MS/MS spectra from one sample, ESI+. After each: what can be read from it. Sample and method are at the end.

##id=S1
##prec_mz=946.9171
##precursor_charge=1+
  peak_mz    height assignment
   67.055      0.16   C5H7+
   69.071      0.09   C5H9+
   74.097      0.05
   79.055      0.05   C6H7+
   81.070      0.13   C6H9+
   83.086      0.05  C6H11+
   85.102      0.23  C6H13+
   88.113      0.07
   93.070      0.06   C7H9+
   95.086      0.15  C7H11+
   97.102      0.04  C7H13+
  102.128      1.00
  109.102      0.06  C8H13+
  601.593      0.04 C41H77O2+
  602.523      0.06
  603.525      0.07
  631.566      0.04
  645.578      0.04
  646.588      0.05
  647.590      0.15 C41H77NO4+•
  648.599      0.10 C41H78NO4+
  649.607      0.10
//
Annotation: Tentative composition C61H120NO5+. This spectrum alone may not be enough to confirm it. Confidence 0.60. The spectrum may be mixed. Retention time: 1009 s. Collision energy 40.

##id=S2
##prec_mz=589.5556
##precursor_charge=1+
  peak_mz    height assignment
   55.055      0.06   C4H7+
   57.034      0.34  C3H5O+
   57.071      1.00   C4H9+
   59.061      0.09
   67.055      0.12   C5H7+
   69.070      0.06   C5H9+
   71.086      0.65  C5H11+
   81.070      0.11   C6H9+
   83.086      0.05  C6H11+
   85.102      0.45  C6H13+
   88.112      0.12
   92.053      0.04
   95.086      0.09  C7H11+
  102.128      0.04
  109.102      0.06  C8H13+
  171.833      0.05
  199.937      0.05
  307.312      0.11
  308.294      0.31
  325.320      0.06
  477.420      0.05
  589.554      0.43 C39H73O3+ (precursor)
//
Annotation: Ion formula C39H73O3+; adduct and structure open. A better scan would help confirm this. Confidence 0.94. Retention time: 1008 s. Collision energy 40.

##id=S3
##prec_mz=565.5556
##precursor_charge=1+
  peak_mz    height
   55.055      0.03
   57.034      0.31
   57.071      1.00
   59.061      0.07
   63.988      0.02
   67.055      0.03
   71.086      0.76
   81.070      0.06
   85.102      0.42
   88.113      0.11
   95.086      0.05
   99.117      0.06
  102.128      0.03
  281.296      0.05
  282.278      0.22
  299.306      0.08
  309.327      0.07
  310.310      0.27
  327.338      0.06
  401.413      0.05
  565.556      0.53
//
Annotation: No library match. Formula: undetermined. By mass alone: 99.117 C7H15+, 88.113 C5H14N+, 85.102 C6H13+, 81.070 C6H9+, 71.086 C5H11+, 59.061 C2H7N2+, 57.071 C4H9+, 57.034 C3H5O+. Retention time: 1008 s. Collision energy 40.

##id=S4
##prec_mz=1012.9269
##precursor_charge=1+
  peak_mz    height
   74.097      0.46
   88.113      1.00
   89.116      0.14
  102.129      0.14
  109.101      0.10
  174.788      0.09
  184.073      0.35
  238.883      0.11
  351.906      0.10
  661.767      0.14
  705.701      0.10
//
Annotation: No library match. Formula: undetermined. By mass alone: 102.129 C6H16N+, 88.113 C5H14N+, 74.097 C4H12N+. Retention time: 1006 s. Collision energy 40.

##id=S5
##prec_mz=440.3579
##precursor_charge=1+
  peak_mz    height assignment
   57.071      0.15   C4H9+
   60.082      0.14
   71.086      0.16  C5H11+
   85.102      0.10  C6H13+
   88.113      0.49
   89.060      1.00 C4H9O2+
  102.128      0.29
  133.086      0.49 C6H13O3+
  177.111      0.21
  239.149      0.13 C10H23O6+
  240.267      0.12
  283.174      0.47 C12H27O7+ (loss of C10H23N)
  324.374      0.09
  423.329      0.22
//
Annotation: Tentative composition C22H50NO7+. Class: Organooxygen compounds. Confidence 0.87. Retention time: 1005 s. Collision energy 40.

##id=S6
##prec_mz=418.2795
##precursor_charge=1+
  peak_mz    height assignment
   60.082      0.25 C3H10N+
   68.020      0.05
   74.097      0.13 C4H12N+
   85.102      0.05  C6H13+
   88.113      1.00 C5H14N+
  102.128      0.38 C6H16N+
  139.897      0.05
  150.861      0.04
  192.077      0.06
  209.823      0.07
  288.903      0.05
  289.106      0.05
  320.063      0.05
  404.172      0.05
//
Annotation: Tentative composition C21H40NO7+. Confidence 0.52. Retention time: 1005 s. Collision energy 40.

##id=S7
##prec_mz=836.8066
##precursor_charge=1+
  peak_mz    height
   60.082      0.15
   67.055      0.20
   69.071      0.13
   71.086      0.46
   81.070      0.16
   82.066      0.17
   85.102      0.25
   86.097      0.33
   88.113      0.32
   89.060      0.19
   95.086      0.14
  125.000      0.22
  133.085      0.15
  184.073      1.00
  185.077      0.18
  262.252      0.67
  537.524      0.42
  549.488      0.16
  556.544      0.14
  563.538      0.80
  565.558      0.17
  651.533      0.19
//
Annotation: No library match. Formula: undetermined. By mass alone: 95.086 C7H11+, 89.060 C4H9O2+, 88.113 C5H14N+, 86.097 C5H12N+, 85.102 C6H13+, 82.066 C5H8N+, 81.070 C6H9+, 71.086 C5H11+, 69.071 C5H9+, 67.055 C5H7+, 60.082 C3H10N+. Retention time: 1008 s. Collision energy 40.

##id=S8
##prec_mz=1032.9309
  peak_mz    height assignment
   76.905      0.34
   81.070      0.51   C6H9+
   88.113      0.98 C5H14N+
   95.086      0.64  C7H11+
  102.128      0.79 C6H16N+
  105.071      0.39   C8H9+
  553.209      0.34
  687.629      1.00 C45H83O4+
//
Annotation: Tentative composition C68H122NO5+. This ion alone may not settle the call. Confidence 0.62. Retention time: 1009 s. Collision energy 40.

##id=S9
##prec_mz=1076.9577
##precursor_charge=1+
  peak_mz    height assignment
   81.070      0.30   C6H9+
   85.102      0.21  C6H13+
   88.113      0.27 C5H14N+
   95.086      0.13  C7H11+
  102.128      1.00 C6H16N+
  103.132      0.17
  152.106      0.11 C7H15NNaO+
  218.764      0.11
  231.156      0.12
  283.263      0.59 C18H35O2+
  478.349      0.11
  532.405      0.12
  907.875      0.12 C58H115O6+ (loss of C10H12NNa)
  969.394      0.13
//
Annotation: Tentative composition C68H127NNaO6+. This ion alone may not settle the call. Confidence 0.79. Retention time: 1007 s. Collision energy 40.

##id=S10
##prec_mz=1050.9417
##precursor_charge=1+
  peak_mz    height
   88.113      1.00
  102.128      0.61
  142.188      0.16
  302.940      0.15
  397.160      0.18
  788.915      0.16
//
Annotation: Tentative composition C68H124NO6+. A better scan would help confirm this. Confidence 0.70. Retention time: 1006 s. Collision energy 40.

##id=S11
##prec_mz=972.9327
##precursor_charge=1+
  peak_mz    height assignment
   69.071      0.17   C5H9+
   71.086      0.09  C5H11+
   74.097      0.11
   79.055      0.20   C6H7+
   81.070      0.43   C6H9+
   83.086      0.11  C6H11+
   85.102      0.30  C6H13+
   88.113      0.57
   91.055      0.17   C7H7+
   93.070      0.16   C7H9+
   95.086      0.41  C7H11+
   96.089      0.08
  102.128      1.00
  107.085      0.08  C8H11+
  109.101      0.18  C8H13+
  123.117      0.09  C9H15+
  599.500      0.12
  600.503      0.31
  601.510      0.25
  673.611      0.15 C44H81O4+
  674.614      0.44 C43H80NO4+
  675.621      0.60 C43H81NO4+•
//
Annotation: Tentative composition C63H122NO5+. Confidence 0.69. Retention time: 1009 s. Collision energy 40.

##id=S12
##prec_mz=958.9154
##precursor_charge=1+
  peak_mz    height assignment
   67.055      0.27   C5H7+
   69.071      0.31   C5H9+
   71.086      0.05  C5H11+
   79.055      0.12   C6H7+
   81.070      0.37   C6H9+
   83.086      0.21  C6H11+
   88.113      1.00 C5H14N+
   93.070      0.12   C7H9+
   95.086      0.34  C7H11+
   97.102      0.12  C7H13+
  107.086      0.05  C8H11+
  109.101      0.13  C8H13+
  121.101      0.08  C9H13+
  123.117      0.05  C9H15+
  135.117      0.06 C10H15+
  601.513      0.04
  603.532      0.17
  629.550      0.10
  631.565      0.84 C41H75O4+
  657.579      0.05
  659.597      0.68 C43H79O4+
  661.615      0.13 C43H81O4+
//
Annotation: Tentative composition C62H120NO5+. This ion alone may not settle the call. Confidence 0.70. Retention time: 1009 s. Collision energy 40.

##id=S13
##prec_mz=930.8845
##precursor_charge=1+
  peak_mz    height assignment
   67.055      0.53   C5H7+
   69.070      0.37   C5H9+
   71.086      0.17  C5H11+
   79.055      0.16   C6H7+
   81.071      0.64   C6H9+
   83.086      0.28  C6H11+
   88.113      0.13 C5H14N+
   93.070      0.24   C7H9+
   95.086      0.49  C7H11+
   97.102      0.19  C7H13+
  107.086      0.11  C8H11+
  109.102      0.29  C8H13+
  121.101      0.27  C9H13+
  135.117      0.13 C10H15+
  416.250      0.12
  601.513      0.24
  603.536      0.56 C39H71O4+
  607.564      0.22
  629.547      0.27
  631.565      1.00 C41H75O4+
  633.579      0.46
  657.584      0.15
//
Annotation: Tentative composition C60H116NO5+. This ion alone may not settle the call. Confidence 0.53. The spectrum may be mixed. Retention time: 1007 s. Collision energy 40.

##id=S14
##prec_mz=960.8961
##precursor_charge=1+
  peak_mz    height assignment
   74.097      0.07
   81.071      0.08   C6H9+
   85.102      0.06  C6H13+
   88.113      1.00
   89.116      0.19
   97.102      0.06  C7H13+
  102.128      0.62
  103.132      0.06
  116.107      0.11
  179.050      0.06 C13H7O+
  184.885      0.06
  401.341      0.06 C27H45O2+
  660.599      0.07
  663.626      0.09
  941.189      0.08
//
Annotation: Tentative composition C61H118NO6+. This spectrum alone may not be enough to confirm it. Confidence 0.75. Retention time: 1007 s. Collision energy 40.

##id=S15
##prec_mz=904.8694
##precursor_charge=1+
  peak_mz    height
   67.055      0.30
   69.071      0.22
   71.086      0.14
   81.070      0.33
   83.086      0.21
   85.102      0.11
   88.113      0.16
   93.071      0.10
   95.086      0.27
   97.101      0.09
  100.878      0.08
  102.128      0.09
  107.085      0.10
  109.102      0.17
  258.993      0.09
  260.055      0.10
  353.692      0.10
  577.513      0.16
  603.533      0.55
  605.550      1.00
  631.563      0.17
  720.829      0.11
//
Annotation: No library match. Formula: undetermined. By mass alone: 109.102 C8H13+, 107.085 C8H11+, 102.128 C6H16N+, 97.101 C7H13+, 95.086 C7H11+, 93.071 C7H9+, 88.113 C5H14N+, 85.102 C6H13+, 83.086 C6H11+, 81.070 C6H9+, 71.086 C5H11+, 69.071 C5H9+, 67.055 C5H7+. Retention time: 1007 s. Collision energy 40.

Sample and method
Organism or sample type: Mus musculus
MS platform: Thermo Q Exactive Plus Orbitrap
Time: 3 days post-surgery
Genotype: Fgf21 floxed control (wild type)
Method: positive ion mode, reversed phase C18
Treatment: sham surgery (control)
Material: heart
Sample metadata: sample source: Heart
Project: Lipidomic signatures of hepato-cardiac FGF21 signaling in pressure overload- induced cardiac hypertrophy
